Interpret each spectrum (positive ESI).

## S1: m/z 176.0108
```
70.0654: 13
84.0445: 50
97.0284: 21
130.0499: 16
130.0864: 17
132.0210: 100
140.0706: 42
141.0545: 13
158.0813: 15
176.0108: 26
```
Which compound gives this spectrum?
Ion formula probably C7H7KNO2+. Another ion of the same compound would help confirm this. (p = 0.79). It comes off at 1.3 min.
Annotated peaks: 84.0445 C4H6NO+ loss of C3HKO; 97.0284 C5H5O2+ loss of C2H2KN; 132.0210 C6H7KN+ loss of CO2; 176.0108 C7H7KNO2+ precursor

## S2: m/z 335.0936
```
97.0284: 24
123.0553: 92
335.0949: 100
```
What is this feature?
Ranked ion formulas (unconfirmed): C19H16N2O2P+ (score 0.18, explains 93%). By mass alone: 123.0553 C6H7N2O+, 97.0284 C5H5O2+. It comes off at 1.3 min.

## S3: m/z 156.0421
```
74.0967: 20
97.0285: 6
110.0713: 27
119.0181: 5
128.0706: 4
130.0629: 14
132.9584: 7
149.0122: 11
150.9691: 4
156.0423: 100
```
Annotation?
Ion formula probably C5H11KNO2+. Another ion of the same compound would help confirm this. It comes off at 1.3 min.

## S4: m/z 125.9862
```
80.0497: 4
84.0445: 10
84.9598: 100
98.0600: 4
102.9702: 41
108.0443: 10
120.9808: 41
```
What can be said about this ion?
Reads as calcium adduct ion (CaC3H4NO2+). (p = 0.65). It comes off at 1.4 min.

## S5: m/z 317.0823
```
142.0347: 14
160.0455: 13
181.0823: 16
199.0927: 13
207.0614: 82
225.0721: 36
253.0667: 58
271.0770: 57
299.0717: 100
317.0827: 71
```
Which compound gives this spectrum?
Neutral losses: H2O to 299.0717, CH2O2 to 271.0770, CH2O2 + H2O to 253.0667. It comes off at 1.4 min.

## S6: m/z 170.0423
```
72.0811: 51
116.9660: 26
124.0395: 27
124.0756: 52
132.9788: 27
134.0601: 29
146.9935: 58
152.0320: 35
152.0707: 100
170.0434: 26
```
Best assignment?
Ion formula C5H9NNaO4+; adduct and structure open. A better scan would help confirm this. Some main peaks are unassigned, so the spectrum may be mixed. It comes off at 1.4 min.

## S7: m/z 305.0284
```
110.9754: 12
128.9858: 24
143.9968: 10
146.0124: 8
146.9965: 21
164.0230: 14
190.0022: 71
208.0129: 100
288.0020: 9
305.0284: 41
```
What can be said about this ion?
Reads as metal adduct ion. (p = 0.67). It comes off at 1.4 min.

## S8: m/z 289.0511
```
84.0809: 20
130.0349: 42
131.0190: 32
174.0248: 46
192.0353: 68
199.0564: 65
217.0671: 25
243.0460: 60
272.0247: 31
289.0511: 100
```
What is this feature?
Neutral losses: NH3 to 272.0247, CH2O2 to 243.0460. By mass alone: 84.0809 C5H10N+. Commonly read as 84.0809 (lysine or pipecolate immonium), though other structures fit. It comes off at 1.4 min.

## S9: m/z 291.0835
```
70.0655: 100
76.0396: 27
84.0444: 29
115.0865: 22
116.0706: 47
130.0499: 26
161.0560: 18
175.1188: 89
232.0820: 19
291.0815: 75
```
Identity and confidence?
By mass alone: 130.0499 C5H8NO3+, 116.0706 C5H10NO2+, 115.0865 C5H11N2O+, 84.0444 C4H6NO+, 76.0396 C2H6NO2+, 70.0655 C4H8N+. Commonly read as 84.0444 (glutamate or glutamine fragment), 70.0655 (proline immonium), though other structures fit. It comes off at 1.5 min.

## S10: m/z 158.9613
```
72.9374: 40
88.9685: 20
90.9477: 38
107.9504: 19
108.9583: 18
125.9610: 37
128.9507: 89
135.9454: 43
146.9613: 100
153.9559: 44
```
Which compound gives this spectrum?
Reads as inorganic or metal-containing ion. (p = 0.80). It comes off at 1.5 min.

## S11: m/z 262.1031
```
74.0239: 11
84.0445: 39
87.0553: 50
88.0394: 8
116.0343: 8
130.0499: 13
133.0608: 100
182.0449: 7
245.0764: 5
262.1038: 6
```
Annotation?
[M+H]+ of C9H15N3O6, probably gamma-Glutamylasparagine, NC(=O)CC(NC(=O)CCC(N)C(=O)O)C(=O)O. (p = 0.72). It comes off at 1.5 min.
Annotated peaks: 74.0239 C2H4NO2+; 84.0445 C4H6NO+; 87.0553 C3H7N2O+; 88.0394 C3H6NO2+; 116.0343 C4H6NO3+ (*C(CC(N)=O)C(=O)O); 130.0499 C5H8NO3+ (*C(=O)CCC(N)C(=O)O); 133.0608 C4H9N2O3+ (*NC(CC(N)=O)C(=O)O); 182.0449 C8H8NO4+ loss of CH8N2O2; 245.0764 C9H13N2O6+ loss of NH3; 262.1038 C9H16N3O6+ precursor
Chance of each structure for C9H15N3O6 [M+H]+: gamma-Glutamylasparagine, NC(=O)CC(NC(=O)CCC(N)C(=O)O)C(=O)O (0.72); glu-asn, NC(=O)CC(NC(=O)C(N)CCC(=O)O)C(=O)O (0.03); other (0.25)

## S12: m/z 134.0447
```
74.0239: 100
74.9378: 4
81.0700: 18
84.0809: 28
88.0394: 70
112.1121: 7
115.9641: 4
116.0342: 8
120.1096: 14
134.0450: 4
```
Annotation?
[M+H]+ of C4H7NO4, probably Aspartic acid, NC(CC(=O)O)C(=O)O. Likely class: Carboxylic acids and derivatives. (p = 0.85). It comes off at 1.6 min.
Annotated peaks: 74.0239 C2H4NO2+ loss of C2H4O2; 88.0394 C3H6NO2+ loss of CH2O2; 116.0342 C4H6NO3+ loss of H2O; 134.0450 C4H8NO4+ precursor
Chance of each structure for C4H7NO4 [M+H]+: Aspartic acid, NC(CC(=O)O)C(=O)O (0.85); 2-acetyloxy-2-aminoacetic acid, CC(=O)OC(N)C(=O)O (0.03); other (0.12)

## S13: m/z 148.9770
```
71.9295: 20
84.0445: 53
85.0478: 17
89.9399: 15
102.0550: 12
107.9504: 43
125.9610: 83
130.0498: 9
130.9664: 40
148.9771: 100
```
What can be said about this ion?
Reads as iron adduct ion (FeC2H7NO3+). (p = 0.97). It comes off at 1.6 min.

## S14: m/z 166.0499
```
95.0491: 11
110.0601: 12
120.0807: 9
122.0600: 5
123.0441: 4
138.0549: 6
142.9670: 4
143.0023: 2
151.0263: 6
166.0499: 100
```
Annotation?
C8H8NO3+; most likely C8H7NO3 as [M+H]+. No structure assigned. (p = 0.86). It comes off at 1.6 min.
Annotated peaks: 95.0491 C6H7O+ loss of C2HNO2; 110.0601 C6H8NO+ loss of C2O2; 122.0600 C7H8NO+ loss of CO2; 123.0441 C7H7O2+ loss of HNCO; 138.0549 C7H8NO2+ loss of CO; 151.0263 C7H5NO3+•; 166.0499 C8H8NO3+ precursor
Chance of each structure for C8H7NO3 [M+H]+: Coixol, COc1ccc2nc(O)oc2c1 (0.45); 5-methoxy-3H-1,3-benzoxazol-2-one, COc1ccc2oc(=O)[nH]c2c1 (0.11); other (0.44)

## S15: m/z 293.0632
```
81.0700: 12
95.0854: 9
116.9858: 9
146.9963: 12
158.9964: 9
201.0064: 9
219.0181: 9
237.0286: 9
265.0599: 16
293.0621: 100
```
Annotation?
By mass alone: 95.0854 C7H11+, 81.0700 C6H9+. It comes off at 1.6 min.

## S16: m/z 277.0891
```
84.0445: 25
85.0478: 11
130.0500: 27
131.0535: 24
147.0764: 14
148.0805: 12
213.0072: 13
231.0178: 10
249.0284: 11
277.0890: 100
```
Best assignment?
By mass alone: 147.0764 C5H11N2O3+, 130.0500 C5H8NO3+, 84.0445 C4H6NO+. Commonly read as 84.0445 (glutamate or glutamine fragment), though other structures fit. It comes off at 1.7 min.

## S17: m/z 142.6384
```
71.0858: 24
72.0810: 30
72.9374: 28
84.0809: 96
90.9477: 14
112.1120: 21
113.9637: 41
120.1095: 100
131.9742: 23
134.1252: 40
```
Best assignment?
Not annotated. It comes off at 1.7 min.

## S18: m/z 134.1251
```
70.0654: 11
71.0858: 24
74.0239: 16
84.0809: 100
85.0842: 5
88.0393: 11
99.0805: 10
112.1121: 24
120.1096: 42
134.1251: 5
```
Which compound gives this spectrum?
Unknown. It comes off at 1.7 min.

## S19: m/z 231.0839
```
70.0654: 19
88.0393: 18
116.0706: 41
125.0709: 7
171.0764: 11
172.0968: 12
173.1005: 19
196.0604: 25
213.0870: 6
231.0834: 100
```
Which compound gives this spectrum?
By mass alone: 171.0764 C7H11N2O3+, 125.0709 C6H9N2O+, 88.0393 C3H6NO2+, 70.0654 C4H8N+. Commonly read as 70.0654 (proline immonium), though other structures fit. It comes off at 1.7 min.

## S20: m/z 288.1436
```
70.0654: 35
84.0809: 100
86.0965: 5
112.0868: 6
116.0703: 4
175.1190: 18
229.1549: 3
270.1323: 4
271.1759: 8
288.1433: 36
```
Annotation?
Ion formula probably C13H22NO6+. This spectrum alone may not be enough to confirm it. (p = 0.58). It comes off at 1.7 min.

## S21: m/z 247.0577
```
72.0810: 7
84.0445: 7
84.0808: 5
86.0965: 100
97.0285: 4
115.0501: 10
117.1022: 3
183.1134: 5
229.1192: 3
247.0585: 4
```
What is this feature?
Ranked ion formulas (unconfirmed): C9H15N2O2S2+ (score 0.11, explains 83%). By mass alone: 115.0501 C4H7N2O2+, 86.0965 C5H12N+, 84.0808 C5H10N+, 84.0445 C4H6NO+, 72.0810 C4H10N+. Commonly read as 86.0965 (leucine or isoleucine immonium), though other structures fit. It comes off at 1.7 min.

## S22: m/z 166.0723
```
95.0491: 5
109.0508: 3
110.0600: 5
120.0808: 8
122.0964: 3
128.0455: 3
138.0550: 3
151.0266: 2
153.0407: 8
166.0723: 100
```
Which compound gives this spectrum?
C6H8N5O+; most likely C6H7N5O as [M+H]+. No structure assigned. It comes off at 1.7 min.

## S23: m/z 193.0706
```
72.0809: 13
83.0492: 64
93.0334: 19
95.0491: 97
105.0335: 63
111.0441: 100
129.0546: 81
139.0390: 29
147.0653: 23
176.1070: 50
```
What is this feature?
[M+H]+ of C7H12O6; probably Quinic acid, O=C(O)C1(O)CC(O)C(O)C(O)C1 or a near isomer. (p = 0.70). It comes off at 1.8 min.
Annotated peaks: 83.0492 C5H7O+; 93.0334 C6H5O+; 95.0491 C6H7O+ loss of CH6O5; 111.0441 C6H7O2+ loss of CH6O4; 129.0546 C6H9O3+ loss of CH2O2 + H2O; 139.0390 C7H7O3+ loss of 3 H2O; 147.0653 C6H11O4+ loss of CH2O2
Chance of each structure for C7H12O6 [M+H]+: Quinic acid, O=C(O)C1(O)CC(O)C(O)C(O)C1 (0.46); [(3R,5R)-1,3,4,5-tetrahydroxycyclohexyl] formate, O=COC1(O)CC(O)C(O)C(O)C1 (0.10); 1,2,2,3-tetrahydroxycyclohexane-1-carboxylic acid, O=C(O)C1(O)CCCC(O)C1(O)O (0.04); other (0.40)

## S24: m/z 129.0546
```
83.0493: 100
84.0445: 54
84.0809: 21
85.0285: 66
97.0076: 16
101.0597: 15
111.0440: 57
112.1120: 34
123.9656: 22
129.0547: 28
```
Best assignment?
Neutral losses: H2O to 111.0440, CO to 101.0597, CH2O2 to 83.0493. By mass alone: 111.0440 C6H7O2+, 101.0597 C5H9O2+, 85.0285 C4H5O2+, 84.0445 C4H6NO+, 83.0493 C5H7O+. Commonly read as 84.0445 (glutamate or glutamine fragment), though other structures fit. It comes off at 1.8 min.

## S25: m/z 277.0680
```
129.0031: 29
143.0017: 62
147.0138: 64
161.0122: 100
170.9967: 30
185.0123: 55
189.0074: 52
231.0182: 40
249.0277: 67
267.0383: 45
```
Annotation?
Reads as calcium adduct ion (CaC6H18N2O6Na+). (p = 0.56). It comes off at 1.8 min.

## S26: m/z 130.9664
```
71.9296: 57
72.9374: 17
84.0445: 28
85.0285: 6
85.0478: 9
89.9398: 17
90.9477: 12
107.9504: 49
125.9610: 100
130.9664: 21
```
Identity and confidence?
Reads as inorganic or metal-containing ion. (p = 0.80). It comes off at 1.8 min.

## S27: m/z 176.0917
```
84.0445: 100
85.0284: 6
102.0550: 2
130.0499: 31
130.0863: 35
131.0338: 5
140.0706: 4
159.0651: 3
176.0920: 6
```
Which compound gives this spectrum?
[M+H]+ of C7H13NO4, probably Poly(gamma-ethyl L-glutamate), CCOC(=O)CCC(N)C(=O)O. (p = 0.77). It comes off at 1.8 min.
Annotated peaks: 84.0445 C4H6NO+ loss of C3H8O3; 85.0284 C4H5O2+ loss of C3H9NO2; 130.0499 C5H8NO3+ loss of C2H6O; 130.0863 C6H12NO2+ loss of CH2O2; 131.0338 C5H7O4+ loss of C2H7N; 176.0920 C7H14NO4+ precursor
Chance of each structure for C7H13NO4 [M+H]+: Poly(gamma-ethyl L-glutamate), CCOC(=O)CCC(N)C(=O)O (0.77); other (0.23)

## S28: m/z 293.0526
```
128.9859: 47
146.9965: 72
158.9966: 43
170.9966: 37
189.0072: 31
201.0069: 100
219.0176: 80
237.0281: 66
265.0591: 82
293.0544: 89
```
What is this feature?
Reads as calcium adduct ion (CaC9H17O8+). (p = 0.96). It comes off at 1.9 min.

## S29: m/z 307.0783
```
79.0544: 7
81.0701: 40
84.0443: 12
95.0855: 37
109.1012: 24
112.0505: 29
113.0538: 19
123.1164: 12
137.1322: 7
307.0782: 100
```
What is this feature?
By mass alone: 123.1164 C9H15+, 112.0505 C4H6N3O+, 109.1012 C8H13+, 95.0855 C7H11+, 84.0443 C4H6NO+, 81.0701 C6H9+, 79.0544 C6H7+. Commonly read as 84.0443 (glutamate or glutamine fragment), though other structures fit. It comes off at 1.9 min.

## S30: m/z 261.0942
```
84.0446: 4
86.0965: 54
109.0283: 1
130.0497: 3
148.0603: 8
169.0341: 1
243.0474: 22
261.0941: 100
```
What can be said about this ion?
By mass alone: 130.0497 C5H8NO3+, 86.0965 C5H12N+, 84.0446 C4H6NO+. Commonly read as 86.0965 (leucine or isoleucine immonium), though other structures fit. It comes off at 1.9 min.

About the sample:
Organism: Solanum lycopersicum
Instrument: Q Exactive
Time: 1 days post planting
Extract: methanol-water (1:1)
Material: Seedling
Method: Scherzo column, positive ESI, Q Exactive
Project: Tomato Endophyte Positive Mode
